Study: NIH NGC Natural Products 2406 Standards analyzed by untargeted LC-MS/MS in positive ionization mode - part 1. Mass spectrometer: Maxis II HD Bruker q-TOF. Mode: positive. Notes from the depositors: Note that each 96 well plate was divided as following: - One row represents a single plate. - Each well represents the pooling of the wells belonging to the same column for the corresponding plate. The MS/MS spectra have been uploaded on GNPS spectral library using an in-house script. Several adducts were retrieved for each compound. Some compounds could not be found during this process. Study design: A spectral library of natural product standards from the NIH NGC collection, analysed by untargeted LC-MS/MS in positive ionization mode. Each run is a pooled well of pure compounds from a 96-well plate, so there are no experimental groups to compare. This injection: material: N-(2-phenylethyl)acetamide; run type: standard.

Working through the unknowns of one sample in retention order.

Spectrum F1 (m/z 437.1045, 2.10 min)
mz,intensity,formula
256.0356,13,
260.0292,6,
270.0518,7,
271.0602,8,C15H11O5+
272.0316,43,
273.0356,13,
275.0558,5,C14H11O6+
284.0307,12,
287.0551,100,C15H11O6+
288.0584,14,
298.0474,22,
299.0538,15,C16H11O6+
302.0413,34,
303.0468,6,
312.0612,6,
313.0713,17,C17H13O6+
317.0656,85,C16H13O7+
318.0685,15,
322.0449,5,
327.0863,11,C18H15O6+
338.0434,7,
341.0652,29,C18H13O7+
353.0660,21,C19H13O7+
365.0668,12,C20H13O7+
371.0767,7,C19H15O8+
383.0764,21,C20H15O8+
401.0877,20,C20H17O9+
419.0995,5,C20H19O10+
Call: Tentatively Homomangiferin, COc1cc2oc3cc(O)c(O)cc3c(=O)c2c(O)c1C1OC(CO)C(O)C(O)C1O or a related isomer (C20H20O11, [M+H]+). Class: Benzopyrans. Confidence 0.50.
Ranked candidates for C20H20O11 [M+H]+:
  0.20 Irisxanthone, COc1c(O)ccc2c(=O)c3c(O)c(C4OC(CO)C(O)C(O)C4O)c(O)cc3oc12
  0.09 7-O-Methylmangiferin, COc1cc2c(=O)c3c(O)c(C4OC(CO)C(O)C(O)C4O)c(O)cc3oc2cc1O
  0.04 Homomangiferin, COc1cc2oc3cc(O)c(O)cc3c(=O)c2c(O)c1C1OC(CO)C(O)C(O)C1O
  0.67 none of these

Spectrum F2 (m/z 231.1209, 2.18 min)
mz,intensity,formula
79.0541,70,C6H7+
81.0702,21,C6H9+
91.0545,49,C7H7+
92.0587,8,
93.0705,30,C7H9+
95.0495,27,C6H7O+
96.0562,8,
103.0533,14,C8H7+
105.0439,78,
105.0695,40,C8H9+
107.0511,24,
108.0531,8,
115.0523,14,
116.0602,18,
121.0645,33,C8H9O+
121.1021,52,C9H13+
129.0692,10,C10H9+
131.0845,69,C10H11+
135.0509,8,
144.0580,14,
147.0776,9,
149.0953,100,C10H13O+
150.0958,17,
153.0560,12,C8H9O3+
159.0811,14,C11H11O+
167.0994,9,
177.0918,33,C11H13O2+
195.1009,30,C11H15O3+
Call: Ion C11H19O5+, likely [M+H]+ of C11H18O5; structure open. Class: Hydroxy acids and derivatives. Confidence 0.88.
Ranked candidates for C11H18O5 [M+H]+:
  0.09 9-hydroxyhexylitaconic acid, C=C(C(=O)O)C(CCCCC(C)O)C(=O)O
  0.07 2-(6-hydroxyhexyl)-3-methylidenebutanedioic acid, C=C(C(=O)O)C(CCCCCCO)C(=O)O
  0.84 none of these

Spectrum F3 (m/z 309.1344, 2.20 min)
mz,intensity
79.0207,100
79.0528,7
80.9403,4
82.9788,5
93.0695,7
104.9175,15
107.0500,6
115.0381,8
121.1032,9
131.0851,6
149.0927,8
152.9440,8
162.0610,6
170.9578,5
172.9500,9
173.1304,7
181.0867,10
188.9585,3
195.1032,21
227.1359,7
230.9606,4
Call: Ion formula C16H21O6+; adduct and structure open. This scan alone may not settle the call. Much of the strong signal is not assigned to this ion.
